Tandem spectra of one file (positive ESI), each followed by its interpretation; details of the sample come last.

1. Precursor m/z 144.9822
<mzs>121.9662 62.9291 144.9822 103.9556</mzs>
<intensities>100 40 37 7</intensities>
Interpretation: Reads as inorganic or metal-containing ion.

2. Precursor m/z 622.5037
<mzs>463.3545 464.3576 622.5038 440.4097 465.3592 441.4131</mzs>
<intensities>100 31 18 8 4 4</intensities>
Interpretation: Tentative composition C37H68NO6+. This ion alone may not settle the call. Much of the strong signal is not assigned to this ion.

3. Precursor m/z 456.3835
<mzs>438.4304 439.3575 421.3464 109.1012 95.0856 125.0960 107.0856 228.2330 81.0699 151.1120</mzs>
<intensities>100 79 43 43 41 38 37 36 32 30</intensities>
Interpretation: Tentative composition C30H50NO2+.
Peak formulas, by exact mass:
  81.0699 C6H9+
  95.0856 C7H11+
  107.0856 C8H11+
  109.1012 C8H13+
  125.0960 C8H13O+
  151.1120 C10H15O+
  228.2330 C14H30NO+
  421.3464 C30H45O+ (loss of H2O + NH3)
  439.3575 C30H47O2+ (loss of NH3)

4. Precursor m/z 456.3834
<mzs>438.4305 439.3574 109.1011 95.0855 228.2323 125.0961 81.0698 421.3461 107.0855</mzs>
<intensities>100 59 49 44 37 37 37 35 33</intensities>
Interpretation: Tentative composition C30H50NO2+.
Peak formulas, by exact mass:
  81.0698 C6H9+
  95.0855 C7H11+
  107.0855 C8H11+
  109.1011 C8H13+
  125.0961 C8H13O+
  228.2323 C14H30NO+
  421.3461 C30H45O+ (loss of H2O + NH3)
  439.3574 C30H47O2+ (loss of NH3)

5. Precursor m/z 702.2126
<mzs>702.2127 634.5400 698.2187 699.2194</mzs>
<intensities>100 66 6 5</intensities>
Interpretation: Reads as siloxane background ion. A better scan would help confirm this.

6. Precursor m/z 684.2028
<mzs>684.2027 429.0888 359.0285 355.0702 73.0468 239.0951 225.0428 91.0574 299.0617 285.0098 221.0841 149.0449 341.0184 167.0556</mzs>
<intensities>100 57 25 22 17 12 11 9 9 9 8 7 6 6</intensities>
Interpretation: Reads as siloxane background ion.

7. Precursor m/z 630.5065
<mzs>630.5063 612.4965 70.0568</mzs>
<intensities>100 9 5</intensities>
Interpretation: Tentative composition C37H69NNaO5+.
Peak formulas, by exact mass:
  612.4965 C37H67NNaO4+ (loss of H2O)
  630.5063 precursor

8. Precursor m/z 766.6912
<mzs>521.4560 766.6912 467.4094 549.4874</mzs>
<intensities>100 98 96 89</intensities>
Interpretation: Tentative composition C47H92NO6+.
Peak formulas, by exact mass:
  467.4094 C29H55O4+
  521.4560 C33H61O4+
  549.4874 C35H65O4+
  766.6912 precursor

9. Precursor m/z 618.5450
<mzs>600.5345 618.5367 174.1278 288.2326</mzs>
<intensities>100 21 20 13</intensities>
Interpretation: Tentative composition C39H72NO4+.
Peak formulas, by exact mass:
  174.1278 C12H16N+
  288.2326 C19H30NO+
  600.5345 C39H70NO3+ (loss of H2O)

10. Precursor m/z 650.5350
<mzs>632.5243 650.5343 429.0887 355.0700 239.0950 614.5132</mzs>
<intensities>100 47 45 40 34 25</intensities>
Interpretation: Tentative composition C39H72NO6+.
Peak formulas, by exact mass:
  614.5132 C39H68NO4+ (loss of 2 H2O)
  632.5243 C39H70NO5+ (loss of H2O)
  650.5343 precursor

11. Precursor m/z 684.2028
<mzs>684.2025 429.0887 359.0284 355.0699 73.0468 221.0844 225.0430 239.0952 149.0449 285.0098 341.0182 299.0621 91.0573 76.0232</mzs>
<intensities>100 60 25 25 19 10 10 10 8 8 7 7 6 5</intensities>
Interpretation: Reads as siloxane background ion.

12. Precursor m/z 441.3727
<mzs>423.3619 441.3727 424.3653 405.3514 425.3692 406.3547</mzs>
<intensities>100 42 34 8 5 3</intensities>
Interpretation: Ion C30H49O2+, likely [M+H]+ of C30H48O2; structure open.
Possible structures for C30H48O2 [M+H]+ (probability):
  Ganodermadiol, CC(=CCCC(C)C1CCC2(C)C3=CCC4C(C)(CCC(O)C4(C)C)C3=CCC12C)CO: 23%
  CC(C)=CCCC(C)C1CC(O)C2(C)C3=CCC4C(C)(CCC(O)C4(C)C)C3=CCC12C: 5%
  none of these: 72%
Peak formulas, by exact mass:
  405.3514 C30H45+ (loss of 2 H2O)
  423.3619 C30H47O+ (loss of H2O)
  441.3727 precursor

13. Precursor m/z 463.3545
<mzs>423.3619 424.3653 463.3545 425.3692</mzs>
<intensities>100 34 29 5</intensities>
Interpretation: Tentative composition C30H48NaO2+.
Peak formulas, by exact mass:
  423.3619 C30H47O+ (loss of HNaO)
  463.3545 precursor

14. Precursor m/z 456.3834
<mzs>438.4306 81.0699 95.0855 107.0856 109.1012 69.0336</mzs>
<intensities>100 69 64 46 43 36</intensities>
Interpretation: Tentative composition C30H50NO2+.
Peak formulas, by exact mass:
  69.0336 C4H5O+
  81.0699 C6H9+
  95.0855 C7H11+
  107.0856 C8H11+
  109.1012 C8H13+

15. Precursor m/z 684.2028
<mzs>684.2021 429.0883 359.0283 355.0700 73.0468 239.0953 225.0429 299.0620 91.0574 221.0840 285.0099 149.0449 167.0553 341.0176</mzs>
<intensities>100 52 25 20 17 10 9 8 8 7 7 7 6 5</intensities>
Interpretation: Reads as siloxane background ion.

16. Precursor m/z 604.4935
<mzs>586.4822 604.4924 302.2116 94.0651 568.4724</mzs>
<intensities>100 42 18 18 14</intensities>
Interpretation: Ion C37H66NO5+, likely [M+H]+ of C37H65NO5; structure open.
Peak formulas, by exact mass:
  94.0651 C6H8N+
  302.2116 C19H28NO2+
  568.4724 C37H62NO3+ (loss of 2 H2O)
  586.4822 C37H64NO4+ (loss of H2O)
  604.4924 precursor

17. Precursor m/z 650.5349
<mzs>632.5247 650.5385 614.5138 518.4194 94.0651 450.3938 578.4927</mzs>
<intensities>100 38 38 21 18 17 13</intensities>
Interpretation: Tentative composition C39H72NO6+. A better scan would help confirm this.
Peak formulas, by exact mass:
  94.0651 C6H8N+
  450.3938 C28H52NO3+
  518.4194 C32H56NO4+
  578.4927 C39H64NO2+ (loss of H8O4)
  614.5138 C39H68NO4+ (loss of 2 H2O)
  632.5247 C39H70NO5+ (loss of H2O)
  650.5385 precursor

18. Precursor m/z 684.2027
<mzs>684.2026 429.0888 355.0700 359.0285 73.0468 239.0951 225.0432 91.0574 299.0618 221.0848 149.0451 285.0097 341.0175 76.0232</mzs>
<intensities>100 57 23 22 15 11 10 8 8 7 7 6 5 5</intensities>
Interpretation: Reads as siloxane background ion.

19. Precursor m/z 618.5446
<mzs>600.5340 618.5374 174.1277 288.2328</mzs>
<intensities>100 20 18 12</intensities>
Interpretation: Tentative composition C39H72NO4+.
Peak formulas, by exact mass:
  174.1277 C12H16N+
  288.2328 C19H30NO+
  600.5340 C39H70NO3+ (loss of H2O)

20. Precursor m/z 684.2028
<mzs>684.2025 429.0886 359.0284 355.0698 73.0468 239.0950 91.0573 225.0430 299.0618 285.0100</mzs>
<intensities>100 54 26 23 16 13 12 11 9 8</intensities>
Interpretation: Reads as siloxane background ion.

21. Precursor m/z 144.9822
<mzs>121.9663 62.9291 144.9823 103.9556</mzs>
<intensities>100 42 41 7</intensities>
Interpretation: Reads as inorganic or metal-containing ion.

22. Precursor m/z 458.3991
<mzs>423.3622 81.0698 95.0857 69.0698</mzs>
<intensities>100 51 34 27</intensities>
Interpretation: Ion C30H52NO2+, likely [M+NH4]+ of C30H48O2; structure open.
Possible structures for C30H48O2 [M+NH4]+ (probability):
  Kulinone, CC(C)=CCCC(C)C1C(O)CC2(C)C3=CCC4C(C)(C)C(=O)CCC4(C)C3CCC12C: 8%
  CC(C)=CCCC(C)C1CC(O)C2(C)C3=CCC4C(C)(CCC(O)C4(C)C)C3=CCC12C: 4%
  CC(C)=CC(O)CC(C)C1CCC2(C)C3=C(CCC12C)C1(C)CCC(=O)C(C)(C)C1CC3: 3%
  none of these: 85%
Peak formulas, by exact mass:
  69.0698 C5H9+
  81.0698 C6H9+
  95.0857 C7H11+
  423.3622 C30H47O+ (loss of H2O + NH3)

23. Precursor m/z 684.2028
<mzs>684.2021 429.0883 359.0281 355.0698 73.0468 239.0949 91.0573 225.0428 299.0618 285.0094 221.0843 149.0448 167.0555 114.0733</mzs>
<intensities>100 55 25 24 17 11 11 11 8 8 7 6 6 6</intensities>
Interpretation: Reads as siloxane background ion.

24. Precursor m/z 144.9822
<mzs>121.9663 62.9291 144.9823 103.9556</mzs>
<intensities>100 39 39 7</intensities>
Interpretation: Reads as inorganic or metal-containing ion.

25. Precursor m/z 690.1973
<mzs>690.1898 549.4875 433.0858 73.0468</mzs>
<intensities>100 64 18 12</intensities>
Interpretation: Reads as siloxane background ion. A better scan would help confirm this.

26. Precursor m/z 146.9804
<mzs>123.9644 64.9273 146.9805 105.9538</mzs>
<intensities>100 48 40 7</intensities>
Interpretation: Reads as inorganic or metal-containing ion.

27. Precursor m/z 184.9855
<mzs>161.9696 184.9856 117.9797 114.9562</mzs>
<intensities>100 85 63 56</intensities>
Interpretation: Reads as inorganic or metal-containing ion. A better scan would help confirm this.

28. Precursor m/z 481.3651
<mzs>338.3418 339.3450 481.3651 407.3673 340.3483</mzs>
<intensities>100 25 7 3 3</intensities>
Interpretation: Tentative composition C30H50NaO3+. This ion alone may not settle the call. Much of the strong signal is not assigned to this ion.

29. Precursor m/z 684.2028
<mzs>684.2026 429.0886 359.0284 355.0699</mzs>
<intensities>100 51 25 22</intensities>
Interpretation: Reads as siloxane background ion. A better scan would help confirm this.
